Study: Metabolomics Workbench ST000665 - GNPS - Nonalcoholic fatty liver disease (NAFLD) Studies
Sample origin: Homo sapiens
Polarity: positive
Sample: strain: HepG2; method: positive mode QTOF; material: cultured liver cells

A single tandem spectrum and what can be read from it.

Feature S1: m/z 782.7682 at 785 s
big peaks (50-100%): 369.352
mid-size peaks (15-50%): 782.769
small peaks (0-15%): 135.116	147.117	161.133	184.073	243.211	287.276	599.500	723.494
Annotation: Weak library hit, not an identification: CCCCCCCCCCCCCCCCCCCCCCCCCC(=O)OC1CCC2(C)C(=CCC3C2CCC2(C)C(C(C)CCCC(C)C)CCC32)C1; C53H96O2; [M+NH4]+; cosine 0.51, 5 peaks. No confident formula.
